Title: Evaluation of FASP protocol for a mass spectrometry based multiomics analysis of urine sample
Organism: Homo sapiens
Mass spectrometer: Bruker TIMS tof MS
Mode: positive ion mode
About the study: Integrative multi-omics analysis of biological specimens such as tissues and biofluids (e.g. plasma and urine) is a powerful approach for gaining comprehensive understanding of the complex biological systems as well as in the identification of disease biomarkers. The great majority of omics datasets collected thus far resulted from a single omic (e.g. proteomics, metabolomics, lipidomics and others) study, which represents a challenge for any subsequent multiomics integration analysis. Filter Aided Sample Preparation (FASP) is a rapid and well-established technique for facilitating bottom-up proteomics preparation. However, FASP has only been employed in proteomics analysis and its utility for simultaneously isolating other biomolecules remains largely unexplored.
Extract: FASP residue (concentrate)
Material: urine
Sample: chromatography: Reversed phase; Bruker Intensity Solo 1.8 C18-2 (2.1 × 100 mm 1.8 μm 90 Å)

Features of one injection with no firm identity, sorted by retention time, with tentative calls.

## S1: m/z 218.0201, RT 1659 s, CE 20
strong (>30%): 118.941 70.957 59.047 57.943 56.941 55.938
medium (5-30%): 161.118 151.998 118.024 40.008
Likely inorganic or metal-containing ion. Estimated probability 0.80.

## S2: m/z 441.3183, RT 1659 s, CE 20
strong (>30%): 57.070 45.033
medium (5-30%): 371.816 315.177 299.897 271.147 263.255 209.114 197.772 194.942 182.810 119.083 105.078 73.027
Small ions: 73.027 C3H5O2+, 57.070 C4H9+, 45.033 C2H5O+. Candidate ion formulas, none certain: C26H41N4O2+, score 0.27; C25H45O6+, score 0.10. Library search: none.

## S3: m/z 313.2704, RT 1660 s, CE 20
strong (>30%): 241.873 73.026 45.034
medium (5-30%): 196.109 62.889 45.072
The ion is C19H37O3+. A better scan would help confirm this. Some main peaks are unassigned, so the spectrum may be mixed.

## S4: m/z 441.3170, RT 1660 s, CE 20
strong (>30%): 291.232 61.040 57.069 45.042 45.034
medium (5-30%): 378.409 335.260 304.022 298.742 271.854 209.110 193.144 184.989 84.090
Small ions: 57.069 C4H9+, 45.034 C2H5O+. Formula: undetermined. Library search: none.

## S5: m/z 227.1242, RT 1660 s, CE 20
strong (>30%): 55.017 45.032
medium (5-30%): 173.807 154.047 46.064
Small ions: 46.064 C2H8N+. Formula: undetermined. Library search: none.

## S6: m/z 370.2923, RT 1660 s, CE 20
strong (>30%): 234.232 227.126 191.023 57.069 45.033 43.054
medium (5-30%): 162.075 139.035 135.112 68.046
Best ion formula, uncertain: C21H40NO4+. A better scan would help confirm this. Estimated probability 0.80.
Peak assignments: 43.054 = C3H7+; 45.033 = C2H5O+; 57.069 = C4H9+; 162.075 = C6H12NO4+; 227.126 = C12H19O4+

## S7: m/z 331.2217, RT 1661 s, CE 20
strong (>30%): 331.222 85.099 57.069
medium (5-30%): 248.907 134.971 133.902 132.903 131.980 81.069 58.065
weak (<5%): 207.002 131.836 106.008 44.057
Small ions: 81.069 C6H9+, 58.065 C3H8N+, 57.069 C4H9+. Formula: undetermined. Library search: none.

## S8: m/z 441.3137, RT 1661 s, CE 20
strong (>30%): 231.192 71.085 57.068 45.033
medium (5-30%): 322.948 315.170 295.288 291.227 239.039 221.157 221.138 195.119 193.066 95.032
Small ions: 71.085 C5H11+, 45.033 C2H5O+. Formula: undetermined. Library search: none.

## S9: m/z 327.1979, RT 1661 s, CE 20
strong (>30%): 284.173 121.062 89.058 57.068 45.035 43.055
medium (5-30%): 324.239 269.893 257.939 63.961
[M+H]+ of C14H30O8; best candidate, uncertain: heptaethylene glycol, OCCOCCOCCOCCOCCOCCOCCO. Some main peaks are unassigned, so the spectrum may be mixed.

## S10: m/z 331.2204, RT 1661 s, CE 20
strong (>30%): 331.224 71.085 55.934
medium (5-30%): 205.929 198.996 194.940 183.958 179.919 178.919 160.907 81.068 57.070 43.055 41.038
Small ions: 71.085 C5H11+, 57.070 C4H9+, 41.038 C3H5+. Formula: undetermined. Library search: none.

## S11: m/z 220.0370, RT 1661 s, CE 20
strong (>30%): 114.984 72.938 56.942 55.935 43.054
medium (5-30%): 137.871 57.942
Likely inorganic or metal-containing ion. Estimated probability 0.80.

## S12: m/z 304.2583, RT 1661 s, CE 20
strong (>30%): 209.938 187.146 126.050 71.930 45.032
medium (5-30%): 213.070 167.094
The ion is C18H35NNaO+. This ion alone may not settle the call. Some main peaks are unassigned, so the spectrum may be mixed.

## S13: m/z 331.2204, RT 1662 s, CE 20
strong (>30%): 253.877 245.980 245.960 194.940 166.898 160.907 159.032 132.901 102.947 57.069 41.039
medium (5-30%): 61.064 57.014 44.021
Small ions: 57.069 C4H9+, 41.039 C3H5+. Formula: undetermined. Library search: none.

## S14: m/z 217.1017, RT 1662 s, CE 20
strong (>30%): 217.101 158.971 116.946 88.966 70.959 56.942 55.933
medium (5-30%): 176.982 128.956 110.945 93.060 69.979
Likely inorganic or metal-containing ion. A better scan would help confirm this. Estimated probability 0.78.

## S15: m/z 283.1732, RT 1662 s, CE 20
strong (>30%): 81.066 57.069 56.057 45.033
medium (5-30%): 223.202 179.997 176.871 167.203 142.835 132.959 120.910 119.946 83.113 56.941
Best ion formula, uncertain: C12H27O7+. A better scan would help confirm this. Estimated probability 0.81.
Chance of each structure for C12H26O7 [M+H]+: 0.21 Hexaethylene glycol, OCCOCCOCCOCCOCCOCCO; 0.79 not listed
Peak assignments: 45.033 = C2H5O+; 57.069 = C4H9+
